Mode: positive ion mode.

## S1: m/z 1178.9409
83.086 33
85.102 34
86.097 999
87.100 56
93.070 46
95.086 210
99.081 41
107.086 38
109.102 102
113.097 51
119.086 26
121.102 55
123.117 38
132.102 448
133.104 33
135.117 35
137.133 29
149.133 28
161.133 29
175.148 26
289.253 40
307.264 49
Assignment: Fragments with one fitting formula: 132.102 C6H14NO2+, 113.097 C7H13O+, 109.102 C8H13+, 95.086 C7H11+, 86.097 C5H12N+. tR 454 s.

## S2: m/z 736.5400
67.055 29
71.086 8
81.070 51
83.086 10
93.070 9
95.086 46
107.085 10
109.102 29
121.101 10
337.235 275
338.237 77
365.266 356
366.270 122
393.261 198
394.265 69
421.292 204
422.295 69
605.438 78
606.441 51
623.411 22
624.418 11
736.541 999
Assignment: C41H76NaO9+; most likely C41H76O9 as [M+Na]+. No structure assigned. The selected precursor is its M+1 isotope peak. Confidence 0.86. tR 449 s.

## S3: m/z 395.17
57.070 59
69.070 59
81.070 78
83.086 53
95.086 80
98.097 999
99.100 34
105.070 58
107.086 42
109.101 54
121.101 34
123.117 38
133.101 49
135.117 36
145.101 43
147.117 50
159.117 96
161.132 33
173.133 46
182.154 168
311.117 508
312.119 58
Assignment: Fragments with one fitting formula: 159.117 C12H15+, 147.117 C11H15+, 109.101 C8H13+, 105.070 C8H9+, 98.097 C6H12N+, 95.086 C7H11+, 83.086 C6H11+, 81.070 C6H9+, 69.070 C5H9+, 57.070 C4H9+. tR 449 s.

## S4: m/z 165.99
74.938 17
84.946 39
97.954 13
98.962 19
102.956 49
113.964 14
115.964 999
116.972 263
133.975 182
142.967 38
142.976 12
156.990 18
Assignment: Likely inorganic or metal-containing ion. Confidence 0.80. tR 456 s.

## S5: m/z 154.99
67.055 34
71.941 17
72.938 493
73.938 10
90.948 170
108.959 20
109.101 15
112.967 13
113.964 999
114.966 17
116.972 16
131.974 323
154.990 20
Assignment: Likely inorganic or metal-containing ion. Confidence 0.80. tR 453 s.

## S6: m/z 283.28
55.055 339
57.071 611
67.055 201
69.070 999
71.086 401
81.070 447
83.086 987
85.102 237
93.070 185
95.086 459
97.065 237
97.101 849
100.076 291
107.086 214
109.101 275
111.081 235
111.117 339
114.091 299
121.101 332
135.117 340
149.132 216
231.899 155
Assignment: Fragments with one fitting formula: 83.086 C6H11+, 81.070 C6H9+, 71.086 C5H11+, 69.070 C5H9+, 67.055 C5H7+. tR 456 s.

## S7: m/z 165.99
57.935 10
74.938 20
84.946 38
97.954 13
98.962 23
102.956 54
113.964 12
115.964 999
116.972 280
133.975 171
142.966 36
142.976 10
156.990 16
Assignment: Likely inorganic or metal-containing ion. Confidence 0.80. tR 449 s.

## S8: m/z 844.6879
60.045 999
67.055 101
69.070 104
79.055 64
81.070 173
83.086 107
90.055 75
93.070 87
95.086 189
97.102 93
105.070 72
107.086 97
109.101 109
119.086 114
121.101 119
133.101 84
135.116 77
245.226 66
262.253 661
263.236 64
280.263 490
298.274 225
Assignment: Fragments with one fitting formula: 133.101 C10H13+, 119.086 C9H11+, 109.101 C8H13+, 107.086 C8H11+, 105.070 C8H9+, 97.102 C7H13+, 95.086 C7H11+, 93.070 C7H9+, 90.055 C3H8NO2+, 83.086 C6H11+, 81.070 C6H9+, 79.055 C6H7+, 69.070 C5H9+, 67.055 C5H7+, 60.045 C2H6NO+. tR 458 s.

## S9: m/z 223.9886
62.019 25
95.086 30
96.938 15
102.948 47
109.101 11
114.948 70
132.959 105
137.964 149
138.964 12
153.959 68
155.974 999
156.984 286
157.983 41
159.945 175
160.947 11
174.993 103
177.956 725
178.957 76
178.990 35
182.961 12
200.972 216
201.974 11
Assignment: Likely inorganic or metal-containing ion. Confidence 0.80. tR 455 s.

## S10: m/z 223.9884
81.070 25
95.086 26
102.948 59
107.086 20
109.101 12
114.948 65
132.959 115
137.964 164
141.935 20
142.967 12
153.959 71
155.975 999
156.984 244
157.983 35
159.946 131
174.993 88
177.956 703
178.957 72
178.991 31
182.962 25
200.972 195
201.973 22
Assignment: Likely inorganic or metal-containing ion. Confidence 0.80. tR 448 s.

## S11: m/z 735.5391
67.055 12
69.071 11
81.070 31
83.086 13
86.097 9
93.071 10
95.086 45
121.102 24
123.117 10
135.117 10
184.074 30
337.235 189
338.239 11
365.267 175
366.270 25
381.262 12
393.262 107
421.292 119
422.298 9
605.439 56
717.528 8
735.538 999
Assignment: Fragments with one fitting formula: 95.086 C7H11+, 83.086 C6H11+, 81.070 C6H9+, 69.071 C5H9+, 67.055 C5H7+. tR 452 s.

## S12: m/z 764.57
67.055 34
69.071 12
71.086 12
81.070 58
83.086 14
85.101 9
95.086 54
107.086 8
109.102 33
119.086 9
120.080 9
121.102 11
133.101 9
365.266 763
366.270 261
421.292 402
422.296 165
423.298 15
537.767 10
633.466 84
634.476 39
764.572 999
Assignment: Tentative composition C43H80NaO9+. The selected precursor is its M+1 isotope peak. Confidence 0.72. tR 460 s.

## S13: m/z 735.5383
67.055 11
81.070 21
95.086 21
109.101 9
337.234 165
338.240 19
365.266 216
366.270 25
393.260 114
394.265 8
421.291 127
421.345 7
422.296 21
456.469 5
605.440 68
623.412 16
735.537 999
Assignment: Fragments with one fitting formula: 95.086 C7H11+, 81.070 C6H9+, 67.055 C5H7+. tR 449 s.

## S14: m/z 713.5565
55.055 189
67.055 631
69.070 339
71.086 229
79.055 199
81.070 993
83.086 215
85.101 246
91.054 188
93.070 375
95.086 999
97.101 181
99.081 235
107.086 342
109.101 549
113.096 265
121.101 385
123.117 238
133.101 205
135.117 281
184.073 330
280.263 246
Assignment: Fragments with one fitting formula: 133.101 C10H13+, 113.096 C7H13O+, 109.101 C8H13+, 107.086 C8H11+, 99.081 C6H11O+, 97.101 C7H13+, 95.086 C7H11+, 93.070 C7H9+, 91.054 C7H7+, 85.101 C6H13+, 83.086 C6H11+, 81.070 C6H9+, 79.055 C6H7+, 71.086 C5H11+, 69.070 C5H9+, 67.055 C5H7+, 55.055 C4H7+. tR 450 s.

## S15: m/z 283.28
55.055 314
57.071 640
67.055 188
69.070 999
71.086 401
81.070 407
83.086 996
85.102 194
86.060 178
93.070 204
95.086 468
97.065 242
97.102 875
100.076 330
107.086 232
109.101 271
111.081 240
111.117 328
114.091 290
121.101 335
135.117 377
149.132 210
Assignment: Fragments with one fitting formula: 83.086 C6H11+, 81.070 C6H9+, 71.086 C5H11+, 69.070 C5H9+, 67.055 C5H7+. tR 448 s.

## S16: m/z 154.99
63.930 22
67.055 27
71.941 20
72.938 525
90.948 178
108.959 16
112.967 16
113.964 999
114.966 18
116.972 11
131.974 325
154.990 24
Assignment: Likely inorganic or metal-containing ion. Confidence 0.80. tR 448 s.

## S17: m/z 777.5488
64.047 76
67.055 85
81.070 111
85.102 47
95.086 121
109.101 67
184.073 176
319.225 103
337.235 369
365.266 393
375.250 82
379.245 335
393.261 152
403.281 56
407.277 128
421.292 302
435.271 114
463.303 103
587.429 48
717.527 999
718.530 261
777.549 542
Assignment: Fragments with one fitting formula: 109.101 C8H13+, 95.086 C7H11+, 81.070 C6H9+, 67.055 C5H7+. tR 458 s.

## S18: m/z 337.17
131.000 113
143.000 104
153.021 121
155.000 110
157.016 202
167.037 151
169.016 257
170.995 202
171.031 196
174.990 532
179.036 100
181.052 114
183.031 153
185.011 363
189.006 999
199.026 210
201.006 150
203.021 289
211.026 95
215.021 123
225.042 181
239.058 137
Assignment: Probably not a sample metabolite as such: nickel adduct ion, NiC15H35O2S+. Confidence 0.66. tR 447 s.

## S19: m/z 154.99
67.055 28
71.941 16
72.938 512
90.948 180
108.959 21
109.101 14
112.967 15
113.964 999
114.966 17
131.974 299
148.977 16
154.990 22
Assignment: Likely inorganic or metal-containing ion. Confidence 0.80. tR 457 s.

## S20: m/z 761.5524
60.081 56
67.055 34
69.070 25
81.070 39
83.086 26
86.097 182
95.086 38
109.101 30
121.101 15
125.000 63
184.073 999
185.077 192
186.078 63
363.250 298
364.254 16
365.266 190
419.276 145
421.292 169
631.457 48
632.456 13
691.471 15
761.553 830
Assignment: Fragments with one fitting formula: 86.097 C5H12N+, 60.081 C3H10N+. tR 459 s.

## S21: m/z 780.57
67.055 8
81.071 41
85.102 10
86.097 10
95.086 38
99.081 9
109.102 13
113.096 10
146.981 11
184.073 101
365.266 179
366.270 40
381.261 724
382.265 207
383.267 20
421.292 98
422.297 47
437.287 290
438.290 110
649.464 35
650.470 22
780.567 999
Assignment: Fragments with one fitting formula: 95.086 C7H11+, 81.071 C6H9+. tR 451 s.

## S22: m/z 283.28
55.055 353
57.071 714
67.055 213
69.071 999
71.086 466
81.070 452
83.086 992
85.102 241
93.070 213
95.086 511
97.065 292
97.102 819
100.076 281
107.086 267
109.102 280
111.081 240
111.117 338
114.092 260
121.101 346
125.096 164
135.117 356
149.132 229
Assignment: Fragments with one fitting formula: 83.086 C6H11+, 81.070 C6H9+, 71.086 C5H11+, 69.071 C5H9+, 67.055 C5H7+. tR 452 s.

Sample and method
Sample origin: Euphorbiaceae
Instrument: Q-Exactive Plus
Preparation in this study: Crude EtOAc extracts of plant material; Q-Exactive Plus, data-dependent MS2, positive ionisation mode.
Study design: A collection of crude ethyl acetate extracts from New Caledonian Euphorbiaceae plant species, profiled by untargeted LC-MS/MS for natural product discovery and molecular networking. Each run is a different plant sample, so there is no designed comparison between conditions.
Method: Q-Exactive Plus, ddMS2, positive mode
Material: plant crude extract
Extract: ethyl acetate
Setting: New Caledonia
Project: New Caledonian Euphorbiaceae part1
